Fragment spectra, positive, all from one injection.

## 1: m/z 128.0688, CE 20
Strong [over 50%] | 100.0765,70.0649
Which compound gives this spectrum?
Composition C6H10NO2+; not identified further. Confidence 0.99. Elutes at 4.0 min.
Peak assignments: 70.0649 = C4H8N+ loss of C2H2O2; 100.0765 = C5H10NO+ loss of CO

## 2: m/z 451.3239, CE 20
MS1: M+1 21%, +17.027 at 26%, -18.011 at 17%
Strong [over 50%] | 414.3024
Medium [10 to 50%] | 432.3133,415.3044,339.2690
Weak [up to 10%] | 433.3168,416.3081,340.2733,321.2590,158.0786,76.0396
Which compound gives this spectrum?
[M+H]+ of C26H43NO5: Glycoursodeoxycholic acid, CC(CCC(=O)NCC(=O)O)C1CCC2C3C(O)CC4CC(O)CCC4(C)C3CCC12C, or an isomer much like it. Class: Steroids and steroid derivatives. The selected precursor is its M+1 isotope peak. Confidence 0.93. Elutes at 4.2 min.

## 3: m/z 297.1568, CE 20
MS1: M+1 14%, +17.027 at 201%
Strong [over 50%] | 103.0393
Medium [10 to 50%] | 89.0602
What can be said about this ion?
Composition C12H25O8+; not identified further. Confidence 0.97. Elutes at 4.3 min.
Peak assignments: 89.0602 = C4H9O2+; 103.0393 = C4H7O3+

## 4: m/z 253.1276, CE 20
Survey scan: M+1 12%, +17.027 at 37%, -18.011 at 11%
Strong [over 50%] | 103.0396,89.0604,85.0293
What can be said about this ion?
Best ion formula, uncertain: C10H21O7+. Confidence 0.52. Elutes at 4.8 min.
Peak assignments: 85.0293 = C4H5O2+; 89.0604 = C4H9O2+; 103.0396 = C4H7O3+
Ranked candidates for C10H20O7 [M+H]+: O=C(CO)OCCOCCOCCOCCO: 0.33; none of these: 0.67

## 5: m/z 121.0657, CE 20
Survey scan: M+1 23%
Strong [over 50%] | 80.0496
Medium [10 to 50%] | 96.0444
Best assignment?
Best ion formula, uncertain: C8H9O+. Possibly formed in the source. Much of the strong signal is not assigned to this ion. Elutes at 4.8 min.

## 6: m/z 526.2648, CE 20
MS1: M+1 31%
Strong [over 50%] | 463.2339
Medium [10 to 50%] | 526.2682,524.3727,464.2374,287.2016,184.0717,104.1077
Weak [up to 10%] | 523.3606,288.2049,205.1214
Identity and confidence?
Likely formula C26H36O10 ([M+NH4]+, ion C26H40NO10+). Confidence 0.87. Elutes at 5.1 min.
Peak assignments: 205.1214 = C13H17O2+; 287.2016 = C19H27O2+; 463.2339 = C25H35O8+ loss of CH5NO2; 526.2682 = C26H40NO10+ precursor

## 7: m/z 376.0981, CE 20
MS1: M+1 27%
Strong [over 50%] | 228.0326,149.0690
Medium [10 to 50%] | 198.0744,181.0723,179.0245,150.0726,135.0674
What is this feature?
Likely COc1ccc2nc(S(=O)Cc3ncc(C(=O)O)c(OC)c3C)[nH]c2c1 (C17H17N3O5S, [M+H]+). Class: Benzimidazoles. Confidence 0.74. Elutes at 5.4 min.
Peak assignments: 149.0690 = C8H9N2O+ (*c1nc2ccc(OC)cc2[nH]1); 198.0744 = C9H12NO4+; 228.0326 = C9H10NO4S+ (*S(=O)Cc1ncc(C(=O)O)c(OC)c1C)
Ranked candidates for C17H17N3O5S [M+H]+: COc1ccc2nc(S(=O)Cc3ncc(C(=O)O)c(OC)c3C)[nH]c2c1: 0.74; none of these: 0.26

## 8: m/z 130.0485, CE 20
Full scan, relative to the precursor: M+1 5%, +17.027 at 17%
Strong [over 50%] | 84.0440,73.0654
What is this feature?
Composition C5H8NO3+; not identified further. Possibly formed in the source. Confidence 0.99. Elutes at 5.6 min.
Peak assignments: 84.0440 = C4H6NO+ loss of CH2O2

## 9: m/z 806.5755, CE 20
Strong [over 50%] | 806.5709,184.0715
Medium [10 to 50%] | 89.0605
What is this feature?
Likely formula C46H80NO8P ([M+H]+, ion C46H81NO8P+). Class: Glycerophospholipids. Confidence 0.71. Elutes at 5.9 min.
Peak assignments: 184.0715 = C5H15NO4P+; 806.5709 = C46H81NO8P+ precursor

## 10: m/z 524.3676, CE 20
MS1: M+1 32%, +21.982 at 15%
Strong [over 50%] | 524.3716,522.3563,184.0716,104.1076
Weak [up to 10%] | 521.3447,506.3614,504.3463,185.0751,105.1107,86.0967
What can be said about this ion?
Composition C26H55NO7P+; not identified further. Class: Glycerophospholipids. This scan alone may not settle the call. Confidence 0.97. Elutes at 6.0 min.
Peak assignments: 104.1076 = C5H14NO+; 184.0716 = C5H15NO4P+; 524.3716 = C26H55NO7P+ precursor

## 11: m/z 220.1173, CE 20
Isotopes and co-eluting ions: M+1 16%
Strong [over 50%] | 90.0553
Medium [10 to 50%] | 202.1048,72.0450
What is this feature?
Tentatively pantothenic acid, CC(C)(CO)C(O)C(=O)NCCC(=O)O (C9H17NO5, [M+H]+). Confidence 0.55. Elutes at 6.0 min.
Peak assignments: 72.0450 = C3H6NO+; 90.0553 = C3H8NO2+; 202.1048 = C9H16NO4+ loss of H2O
Ranked candidates for C9H17NO5 [M+H]+: pantothenic acid, CC(C)(CO)C(O)C(=O)NCCC(=O)O: 0.55; none of these: 0.45

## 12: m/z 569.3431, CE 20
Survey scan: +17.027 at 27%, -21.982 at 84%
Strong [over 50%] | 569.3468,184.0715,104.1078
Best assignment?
Probably LPC 22:6, C30H50NO7P, as [M+H]+. The selected precursor is its M+1 isotope peak. Confidence 0.73. Elutes at 6.5 min.

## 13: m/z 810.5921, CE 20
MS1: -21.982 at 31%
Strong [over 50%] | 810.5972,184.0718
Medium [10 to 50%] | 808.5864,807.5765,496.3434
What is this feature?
Probably PC 38:4, C46H84NO8P, as [M+H]+. Confidence 0.86. Elutes at 6.6 min.
Peak assignments: 184.0718 = C5H15NO4P+; 496.3434 = C24H51NO7P+; 810.5972 = C46H85NO8P+ precursor

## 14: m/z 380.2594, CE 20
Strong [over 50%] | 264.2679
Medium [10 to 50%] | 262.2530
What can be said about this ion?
Composition C18H39NO5P+; not identified further. This scan alone may not settle the call. Elutes at 6.6 min.

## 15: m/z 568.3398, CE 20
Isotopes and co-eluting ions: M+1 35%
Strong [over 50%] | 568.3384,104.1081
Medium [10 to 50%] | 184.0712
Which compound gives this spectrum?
Likely formula C30H50NO7P ([M+H]+, ion C30H51NO7P+). Class: Glycerophospholipids. Confidence 0.85. Elutes at 6.9 min.
Peak assignments: 104.1081 = C5H14NO+; 184.0712 = C5H15NO4P+; 568.3384 = C30H51NO7P+ precursor

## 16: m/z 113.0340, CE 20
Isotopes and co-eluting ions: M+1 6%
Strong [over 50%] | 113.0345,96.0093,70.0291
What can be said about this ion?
Likely Uracil, O=c1cc[nH]c(=O)[nH]1 (C4H4N2O2, [M+H]+). Class: Diazines. Confidence 0.80. Elutes at 7.0 min.
Peak assignments: 70.0291 = C3H4NO+ loss of HNCO; 96.0093 = C4H2NO2+ loss of NH3; 113.0345 = C4H5N2O2+ precursor
Ranked candidates for C4H4N2O2 [M+H]+: Uracil, O=c1cc[nH]c(=O)[nH]1: 0.80; none of these: 0.20

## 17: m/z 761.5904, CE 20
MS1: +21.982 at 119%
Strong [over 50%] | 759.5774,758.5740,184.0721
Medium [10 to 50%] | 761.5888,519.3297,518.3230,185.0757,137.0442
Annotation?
Tentatively the lipid PC 34:1 (C42H82NO8P, [M+H]+). The selected precursor is its M+1 isotope peak. Confidence 0.70. Elutes at 7.0 min.

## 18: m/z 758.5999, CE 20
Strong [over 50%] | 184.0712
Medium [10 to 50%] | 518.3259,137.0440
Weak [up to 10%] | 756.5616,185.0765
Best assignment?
Best ion formula, uncertain: C43H85NO7P+. Elutes at 7.0 min.
Peak assignments: 184.0712 = C5H15NO4P+; 518.3259 = C26H49NO7P+

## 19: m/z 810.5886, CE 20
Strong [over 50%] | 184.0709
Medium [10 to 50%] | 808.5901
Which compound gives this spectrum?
Probably PC 38:4, C46H84NO8P, as [M+H]+. Confidence 0.88. Elutes at 7.1 min.
Peak assignments: 184.0709 = C5H15NO4P+

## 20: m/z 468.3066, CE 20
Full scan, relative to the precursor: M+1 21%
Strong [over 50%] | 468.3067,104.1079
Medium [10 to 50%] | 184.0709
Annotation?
Composition C22H47NO7P+; not identified further. Class: Glycerophospholipids. Confidence 1.00. Elutes at 7.6 min.
Peak assignments: 104.1079 = C5H14NO+; 184.0709 = C5H15NO4P+; 468.3067 = C22H47NO7P+ precursor

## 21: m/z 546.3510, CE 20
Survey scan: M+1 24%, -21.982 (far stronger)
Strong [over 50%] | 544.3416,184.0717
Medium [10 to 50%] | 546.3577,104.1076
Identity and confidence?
Composition C26H54NNaO7P+; not identified further. Class: Glycerophospholipids. Another ion of the same compound would help confirm this. Confidence 0.98. Elutes at 7.6 min.
Peak assignments: 104.1076 = C5H14NO+; 546.3577 = C26H54NNaO7P+ precursor

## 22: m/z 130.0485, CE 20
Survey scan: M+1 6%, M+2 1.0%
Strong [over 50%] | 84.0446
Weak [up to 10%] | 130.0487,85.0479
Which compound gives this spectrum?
Likely formula C5H7NO3 ([M+H]+, ion C5H8NO3+). Class: Carboxylic acids and derivatives. Confidence 0.86. Elutes at 7.7 min.
Peak assignments: 84.0446 = C4H6NO+ loss of CH2O2; 130.0487 = C5H8NO3+ precursor
Ranked candidates for C5H7NO3 [M+H]+: Pyroglutamic acid, O=C1CCC(C(=O)O)N1: 0.22; 4-hydroxy-2,3-dihydro-1H-pyrrole-2-carboxylic acid, O=C(O)C1CC(O)=CN1: 0.07; 3,4-dihydro-2H-1,4-oxazine-3-carboxylic acid, O=C(O)C1COC=CN1: 0.05; none of these: 0.66

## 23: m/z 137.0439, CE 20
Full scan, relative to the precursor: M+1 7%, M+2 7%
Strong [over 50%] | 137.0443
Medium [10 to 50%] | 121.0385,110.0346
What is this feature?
Composition C4H9O5+; not identified further. Possibly formed in the source. Elutes at 7.7 min.

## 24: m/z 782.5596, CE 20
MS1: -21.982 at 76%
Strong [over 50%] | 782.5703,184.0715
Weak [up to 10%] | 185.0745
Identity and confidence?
Best ion formula, uncertain: C42H82NNaO8P+. Another ion of the same compound would help confirm this. Confidence 0.84. Elutes at 7.8 min.

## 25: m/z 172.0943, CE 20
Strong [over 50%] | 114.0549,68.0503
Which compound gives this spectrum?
Likely formula C8H13NO3 ([M+H]+, ion C8H14NO3+). Class: Carboxylic acids and derivatives. Confidence 0.83. Elutes at 7.8 min.
Peak assignments: 68.0503 = C4H6N+; 114.0549 = C5H8NO2+ loss of C3H6O
Ranked candidates for C8H13NO3 [M+H]+: CC(=O)CC1CCC(C(=O)O)N1 (in silico): 0.22; none of these: 0.78

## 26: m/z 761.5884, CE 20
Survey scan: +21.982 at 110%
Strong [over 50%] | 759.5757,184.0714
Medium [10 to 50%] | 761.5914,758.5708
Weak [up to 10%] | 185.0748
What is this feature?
Best ion formula, uncertain: C42H83NO8P+. The selected precursor is its M+1 isotope peak. Elutes at 7.9 min.

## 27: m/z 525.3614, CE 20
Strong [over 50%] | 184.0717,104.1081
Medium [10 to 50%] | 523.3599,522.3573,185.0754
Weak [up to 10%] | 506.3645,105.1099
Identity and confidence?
Best ion formula, uncertain: C25H54N2O7P+. Class: Glycerophospholipids. Confidence 0.85. Elutes at 8.1 min.
Peak assignments: 104.1081 = C5H14NO+; 184.0717 = C5H15NO4P+

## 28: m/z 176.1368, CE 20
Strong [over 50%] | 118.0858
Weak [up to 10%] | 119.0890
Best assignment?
Composition C7H18N3O2+; not identified further. Confidence 0.96. Elutes at 8.2 min.
Peak assignments: 118.0858 = C5H12NO2+ loss of C2H6N2
Ranked candidates for C7H17N3O2 [M+H]+: 3-[bis(2-hydroxyethyl)amino]propanimidamide, N=C(N)CCN(CCO)CCO: 0.12; none of these: 0.88

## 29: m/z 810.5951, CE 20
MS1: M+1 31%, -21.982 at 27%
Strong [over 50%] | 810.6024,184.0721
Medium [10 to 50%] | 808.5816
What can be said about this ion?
Probably PC 38:4, C46H84NO8P, as [M+H]+. Confidence 0.88. Elutes at 8.7 min.
Peak assignments: 184.0721 = C5H15NO4P+; 810.6024 = C46H85NO8P+ precursor

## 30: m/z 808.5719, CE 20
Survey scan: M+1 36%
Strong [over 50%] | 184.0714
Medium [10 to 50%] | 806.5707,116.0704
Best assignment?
Likely formula C42H82NO11P ([M+H]+, ion C42H83NO11P+). Confidence 0.78. Elutes at 9.0 min.
Peak assignments: 116.0704 = C5H10NO2+; 184.0714 = C5H15NO4P+
Ranked candidates: CCCCCCCCCCCCCCCC(=O)OCC(COP(=O)([O-])OCC[N+](C)(C)C)OC(=O)CCCCCCCC1OOC(CCCCCCCC)O1 as [M+H]+: 0.44; CCCCCCCCCCCCCCCC(=O)OCC(COP(=O)(O)OCC[N+](C)(C)C)OC(=O)CCCCCCCC1OOOC1CCCCCCCC as [M]+: 0.09; none of these: 0.47

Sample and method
Organism or sample type: Homo sapiens
Mass spectrometer: Bruker Impact II QqTOF
Preparation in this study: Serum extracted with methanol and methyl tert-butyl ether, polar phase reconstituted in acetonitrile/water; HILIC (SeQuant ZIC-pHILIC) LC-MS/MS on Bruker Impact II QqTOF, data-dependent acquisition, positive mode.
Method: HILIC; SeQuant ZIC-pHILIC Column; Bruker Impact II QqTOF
Material: serum
Clinical group: compensated NAFLD-related cirrhosis
This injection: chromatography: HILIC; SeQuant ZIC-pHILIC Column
Project: Cirrhosis-related metabolomics study
